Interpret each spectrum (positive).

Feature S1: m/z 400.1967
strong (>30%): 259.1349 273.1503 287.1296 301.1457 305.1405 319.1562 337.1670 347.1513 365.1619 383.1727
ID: Ion C19H30NO8+, likely [M+NH4]+ of C19H26O8; structure open. RT 356 s.

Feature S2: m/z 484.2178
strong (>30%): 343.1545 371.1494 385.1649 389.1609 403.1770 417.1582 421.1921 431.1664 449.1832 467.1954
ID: Ion C23H34NO10+, likely [M+NH4]+ of C23H30O10; structure open. (p = 0.88). RT 357 s.
Peak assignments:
- 449.1832 C23H29O9+ (H2O + NH3 lost)
- 403.1770 C22H27O7+ (CH7NO3 lost)
- 389.1609 C21H25O7+ (C2H9NO3 lost)
- 385.1649 C22H25O6+ (CH9NO4 lost)
- 371.1494 C21H23O6+ (C2H11NO4 lost)
- 343.1545 C20H23O5+ (C3H11NO5 lost)

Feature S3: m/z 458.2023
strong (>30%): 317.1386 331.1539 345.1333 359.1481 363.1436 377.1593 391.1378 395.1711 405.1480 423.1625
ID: Ion C21H32NO10+, likely [M+NH4]+ of C21H28O10; structure open. RT 358 s.

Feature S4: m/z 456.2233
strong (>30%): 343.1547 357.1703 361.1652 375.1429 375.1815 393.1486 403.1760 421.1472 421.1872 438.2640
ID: Ion C22H34NO9+, likely [M+NH4]+ of C22H30O9; structure open. RT 360 s.

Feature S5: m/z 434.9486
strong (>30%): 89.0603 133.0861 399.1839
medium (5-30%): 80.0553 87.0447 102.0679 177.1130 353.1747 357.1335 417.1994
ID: Small ions: 133.0861 C6H13O3+, 89.0603 C4H9O2+, 87.0447 C4H7O2+. RT 361 s.

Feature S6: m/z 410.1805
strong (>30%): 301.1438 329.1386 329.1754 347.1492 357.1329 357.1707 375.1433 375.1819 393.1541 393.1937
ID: Ion C20H28NO8+, likely [M+NH4]+ of C20H24O8; structure open. (p = 0.96). RT 365 s.
Peak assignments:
- 347.1492 C19H23O6+ (CH5NO2 lost)
- 329.1386 C19H21O5+ (CH7NO3 lost)
- 301.1438 C18H21O4+ (C2H7NO4 lost)

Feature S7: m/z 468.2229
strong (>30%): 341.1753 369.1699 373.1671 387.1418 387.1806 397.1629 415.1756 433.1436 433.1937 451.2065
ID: Ion formula C23H34NO9+; adduct and structure open. RT 367 s.

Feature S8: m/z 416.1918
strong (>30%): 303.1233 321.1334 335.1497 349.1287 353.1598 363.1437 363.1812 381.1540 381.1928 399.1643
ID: Ion C19H30NO9+, likely [M+NH4]+ of C19H26O9; structure open. (p = 0.98). RT 368 s.
Peak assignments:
- 353.1598 C18H25O7+ (CH5NO2 lost)
- 349.1287 C18H21O7+ (CH9NO2 lost)
- 335.1497 C18H23O6+ (CH7NO3 lost)
- 321.1334 C17H21O6+ (C2H9NO3 lost)
- 303.1233 C17H19O5+ (C2H11NO4 lost)

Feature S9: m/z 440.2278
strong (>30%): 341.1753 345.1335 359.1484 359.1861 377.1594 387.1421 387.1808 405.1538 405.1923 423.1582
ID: Ion C22H34NO8+, likely [M+NH4]+ of C22H30O8; structure open. (p = 0.94). RT 372 s.
Peak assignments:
- 405.1923 C22H29O7+ (H2O + NH3 lost)
- 387.1808 C22H27O6+ (2 H2O + NH3 lost)
- 359.1861 C21H27O5+ (CH7NO3 lost)
- 345.1335 C19H21O6+ (C3H13NO2 lost)
- 341.1753 C21H25O4+ (CH9NO4 lost)

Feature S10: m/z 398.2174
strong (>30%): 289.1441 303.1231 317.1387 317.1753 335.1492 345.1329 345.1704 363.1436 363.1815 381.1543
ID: Ion C20H32NO7+, likely [M+NH4]+ of C20H28O7; structure open. (p = 0.99). RT 372 s.
Peak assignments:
- 363.1815 C20H27O6+ (H2O + NH3 lost)
- 345.1704 C20H25O5+ (2 H2O + NH3 lost)
- 335.1492 C18H23O6+ (C2H9NO lost)
- 317.1753 C19H25O4+ (CH7NO3 lost)
- 317.1387 C18H21O5+ (C2H11NO2 lost)
- 303.1231 C17H19O5+ (C3H13NO2 lost)
- 289.1441 C17H21O4+ (C3H11NO3 lost)

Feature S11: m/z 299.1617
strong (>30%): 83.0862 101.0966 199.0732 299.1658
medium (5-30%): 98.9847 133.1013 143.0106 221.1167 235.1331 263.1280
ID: Tentatively Bis(2-butoxyethyl) hydrogen phosphate, CCCCOCCOP(=O)(O)OCCOCCCC (C12H27O6P, [M+H]+). Likely class: Organic phosphoric acids and derivatives. (p = 0.59). RT 373 s.
Ranked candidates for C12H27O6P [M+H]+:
- 59% Bis(2-butoxyethyl) hydrogen phosphate, CCCCOCCOP(=O)(O)OCCOCCCC
- 41% not listed
Peak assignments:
- 299.1658 C12H28O6P+ (precursor)
- 199.0732 C6H16O5P+ (C6H12O lost)
- 143.0106 C2H8O5P+ (C10H20O lost)
- 133.1013 C10H13+ (C2H15O6P lost)
- 101.0966 C6H13O+ (C6H15O5P lost)
- 98.9847 H4O4P+
- 83.0862 C6H11+

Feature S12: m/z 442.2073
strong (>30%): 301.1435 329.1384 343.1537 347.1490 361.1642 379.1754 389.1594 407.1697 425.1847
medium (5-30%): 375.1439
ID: Ion C21H32NO9+, likely [M+NH4]+ of C21H28O9; structure open. RT 375 s.

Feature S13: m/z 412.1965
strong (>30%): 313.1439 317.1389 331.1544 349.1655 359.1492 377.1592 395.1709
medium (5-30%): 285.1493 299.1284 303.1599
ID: Ion C20H30NO8+, likely [M+NH4]+ of C20H26O8; structure open. (p = 0.99). RT 375 s.
Peak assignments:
- 395.1709 C20H27O8+ (NH3 lost)
- 359.1492 C20H23O6+ (2 H2O + NH3 lost)
- 349.1655 C19H25O6+ (CH5NO2 lost)
- 331.1544 C19H23O5+ (CH7NO3 lost)
- 317.1389 C18H21O5+ (C2H9NO3 lost)
- 313.1439 C19H21O4+ (CH9NO4 lost)
- 303.1599 C18H23O4+ (C2H7NO4 lost)
- 299.1284 C18H19O4+ (C2H11NO4 lost)
- 285.1493 C18H21O3+ (C2H9NO5 lost)

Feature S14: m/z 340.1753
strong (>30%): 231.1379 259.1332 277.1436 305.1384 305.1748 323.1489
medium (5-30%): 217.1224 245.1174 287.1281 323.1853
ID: Ion C17H26NO6+, likely [M+NH4]+ of C17H22O6; structure open. (p = 0.99). RT 377 s.
Peak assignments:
- 305.1384 C17H21O5+ (H2O + NH3 lost)
- 287.1281 C17H19O4+ (2 H2O + NH3 lost)
- 277.1436 C16H21O4+ (CH5NO2 lost)
- 259.1332 C16H19O3+ (CH7NO3 lost)
- 245.1174 C15H17O3+ (C2H9NO3 lost)
- 231.1379 C15H19O2+ (C2H7NO4 lost)
- 217.1224 C14H17O2+ (C3H9NO4 lost)

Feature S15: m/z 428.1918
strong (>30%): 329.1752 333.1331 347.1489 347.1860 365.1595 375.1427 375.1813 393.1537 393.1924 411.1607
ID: Ion C20H30NO9+, likely [M+NH4]+ of C20H26O9; structure open. RT 380 s.

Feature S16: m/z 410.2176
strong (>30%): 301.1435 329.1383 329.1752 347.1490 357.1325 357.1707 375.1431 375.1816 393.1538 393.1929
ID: Ion C21H32NO7+, likely [M+NH4]+ of C21H28O7; structure open. (p = 0.98). RT 380 s.
Peak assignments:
- 393.1929 C21H29O7+ (NH3 lost)
- 375.1816 C21H27O6+ (H2O + NH3 lost)
- 357.1707 C21H25O5+ (2 H2O + NH3 lost)
- 347.1490 C19H23O6+ (C2H9NO lost)
- 329.1752 C20H25O4+ (CH7NO3 lost)
- 301.1435 C18H21O4+ (C3H11NO3 lost)

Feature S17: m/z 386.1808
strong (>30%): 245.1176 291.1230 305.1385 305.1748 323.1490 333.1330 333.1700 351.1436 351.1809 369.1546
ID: Ion C18H28NO8+, likely [M+NH4]+ of C18H24O8; structure open. (p = 0.99). RT 383 s.
Peak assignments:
- 369.1546 C18H25O8+ (NH3 lost)
- 323.1490 C17H23O6+ (CH5NO2 lost)
- 305.1385 C17H21O5+ (CH7NO3 lost)
- 291.1230 C16H19O5+ (C2H9NO3 lost)
- 245.1176 C15H17O3+ (C3H11NO5 lost)

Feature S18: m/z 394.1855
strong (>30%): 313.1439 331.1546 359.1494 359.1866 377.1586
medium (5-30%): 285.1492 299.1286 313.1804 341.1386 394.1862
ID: Ion C20H28NO7+, likely [M+NH4]+ of C20H24O7; structure open. (p = 0.98). RT 390 s.
Peak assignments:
- 394.1862 C20H28NO7+ (precursor)
- 359.1494 C20H23O6+ (H2O + NH3 lost)
- 341.1386 C20H21O5+ (2 H2O + NH3 lost)
- 331.1546 C19H23O5+ (CH5NO2 lost)
- 313.1439 C19H21O4+ (CH7NO3 lost)
- 299.1286 C18H19O4+ (C2H9NO3 lost)
- 285.1492 C18H21O3+ (C2H7NO4 lost)

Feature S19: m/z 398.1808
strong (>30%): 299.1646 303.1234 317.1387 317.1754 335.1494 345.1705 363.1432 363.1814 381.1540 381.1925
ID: Ion C19H28NO8+, likely [M+NH4]+ of C19H24O8; structure open. (p = 0.97). RT 392 s.
Peak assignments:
- 335.1494 C18H23O6+ (CH5NO2 lost)
- 317.1387 C18H21O5+ (CH7NO3 lost)
- 303.1234 C17H19O5+ (C2H9NO3 lost)

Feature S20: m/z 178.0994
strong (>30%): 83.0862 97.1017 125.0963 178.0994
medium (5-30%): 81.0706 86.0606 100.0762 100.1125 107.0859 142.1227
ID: Tentatively 8-chlorooctanamide, NC(=O)CCCCCCCCl (C8H16ClNO, [M+H]+). Likely class: Fatty Acyls. (p = 0.64). RT 394 s.
Ranked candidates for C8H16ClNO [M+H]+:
- 64% 8-chlorooctanamide, NC(=O)CCCCCCCCl
- 36% not listed
Peak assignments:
- 178.0994 C8H17ClNO+ (precursor)
- 142.1227 C8H16NO+ (HCl lost)
- 100.1125 C6H14N+ (C2H3ClO lost)
- 100.0762 C5H10NO+ (C3H7Cl lost)
- 97.1017 C7H13+ (CH4ClNO lost)
- 86.0606 C4H8NO+ (C4H9Cl lost)
- 83.0862 C6H11+ (C2H6ClNO lost)
- 81.0706 C6H9+ (C2H8ClNO lost)

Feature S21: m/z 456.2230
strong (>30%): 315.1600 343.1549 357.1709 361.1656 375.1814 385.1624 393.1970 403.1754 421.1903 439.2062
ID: Ion C22H34NO9+, likely [M+NH4]+ of C22H30O9; structure open. (p = 0.97). RT 397 s.
Peak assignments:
- 403.1754 C22H27O7+ (2 H2O + NH3 lost)
- 375.1814 C21H27O6+ (CH7NO3 lost)
- 361.1656 C20H25O6+ (C2H9NO3 lost)
- 357.1709 C21H25O5+ (CH9NO4 lost)
- 343.1549 C20H23O5+ (C2H11NO4 lost)
- 315.1600 C19H23O4+ (C3H11NO5 lost)

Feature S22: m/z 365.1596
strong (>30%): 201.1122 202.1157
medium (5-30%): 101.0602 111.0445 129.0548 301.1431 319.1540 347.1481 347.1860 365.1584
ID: Ion C19H25O7+, likely [M+H]+ of C19H24O7; structure open. Much of the strong signal is not assigned to this ion. RT 402 s.

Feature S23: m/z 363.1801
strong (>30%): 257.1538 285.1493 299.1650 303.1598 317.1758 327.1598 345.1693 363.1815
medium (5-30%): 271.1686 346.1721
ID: Ion C20H27O6+, likely [M+H]+ of C20H26O6; structure open. (p = 0.94). RT 405 s.
Peak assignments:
- 363.1815 C20H27O6+ (precursor)
- 327.1598 C20H23O4+ (2 H2O lost)
- 317.1758 C19H25O4+ (CH2O2 lost)
- 303.1598 C18H23O4+ (C2H4O2 lost)
- 299.1650 C19H23O3+ (CH2O2 + H2O lost)
- 285.1493 C18H21O3+ (C2H6O3 lost)
- 257.1538 C17H21O2+ (C3H6O4 lost)

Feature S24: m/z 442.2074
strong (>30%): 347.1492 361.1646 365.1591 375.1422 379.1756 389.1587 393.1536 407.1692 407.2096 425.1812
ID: Ion C21H32NO9+, likely [M+NH4]+ of C21H28O9; structure open. RT 407 s.

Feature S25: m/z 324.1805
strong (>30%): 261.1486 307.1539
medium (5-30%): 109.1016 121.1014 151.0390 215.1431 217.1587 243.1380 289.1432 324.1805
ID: Ion C17H26NO5+, likely [M+NH4]+ of C17H22O5; structure open. (p = 0.99). RT 410 s.
Peak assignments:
- 324.1805 C17H26NO5+ (precursor)
- 261.1486 C16H21O3+ (CH5NO2 lost)
- 243.1380 C16H19O2+ (CH7NO3 lost)
- 217.1587 C15H21O+ (C2H5NO4 lost)
- 215.1431 C15H19O+ (C2H7NO4 lost)
- 151.0390 C8H7O3+ (C9H19NO2 lost)
- 121.1014 C9H13+
- 109.1016 C8H13+

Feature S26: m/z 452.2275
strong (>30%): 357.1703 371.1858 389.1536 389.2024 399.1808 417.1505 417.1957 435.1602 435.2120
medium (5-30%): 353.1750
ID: Ion C23H34NO8+, likely [M+NH4]+ of C23H30O8; structure open. A better scan would help confirm this. (p = 0.90). RT 410 s.
Peak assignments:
- 399.1808 C23H27O6+ (2 H2O + NH3 lost)
- 371.1858 C22H27O5+ (CH7NO3 lost)
- 357.1703 C21H25O5+ (C2H9NO3 lost)
- 353.1750 C22H25O4+ (CH9NO4 lost)

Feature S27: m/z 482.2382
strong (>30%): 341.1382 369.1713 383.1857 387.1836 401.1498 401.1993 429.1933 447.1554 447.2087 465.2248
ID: Ion formula C24H36NO9+; adduct and structure open. (p = 0.99). RT 411 s.
Peak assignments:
- 429.1933 C24H29O7+ (2 H2O + NH3 lost)
- 383.1857 C23H27O5+ (CH9NO4 lost)
- 369.1713 C22H25O5+ (C2H11NO4 lost)

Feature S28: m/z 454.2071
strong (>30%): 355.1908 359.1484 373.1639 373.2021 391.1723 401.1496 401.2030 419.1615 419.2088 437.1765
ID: Ion formula C22H32NO9+; adduct and structure open. RT 416 s.

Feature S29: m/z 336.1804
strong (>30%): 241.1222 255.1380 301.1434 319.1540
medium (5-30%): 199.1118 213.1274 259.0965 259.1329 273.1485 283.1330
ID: Ion C18H26NO5+, likely [M+NH4]+ of C18H22O5; structure open. RT 418 s.

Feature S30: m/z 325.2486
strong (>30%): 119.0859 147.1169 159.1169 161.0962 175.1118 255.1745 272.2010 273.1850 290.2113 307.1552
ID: Tentative composition C18H33N2O3+. The call may need more than this one scan. (p = 0.62). RT 418 s.
Peak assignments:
- 272.2010 C18H26NO+ (2 H2O + NH3 lost)
- 175.1118 C12H15O+ (C6H18N2O2 lost)
- 161.0962 C11H13O+ (C7H20N2O2 lost)
- 159.1169 C12H15+ (C6H18N2O3 lost)
- 147.1169 C11H15+ (C7H18N2O3 lost)
- 119.0859 C9H11+

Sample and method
Source given for the study: environmental samples
Instrument: Q Exactive
Preparation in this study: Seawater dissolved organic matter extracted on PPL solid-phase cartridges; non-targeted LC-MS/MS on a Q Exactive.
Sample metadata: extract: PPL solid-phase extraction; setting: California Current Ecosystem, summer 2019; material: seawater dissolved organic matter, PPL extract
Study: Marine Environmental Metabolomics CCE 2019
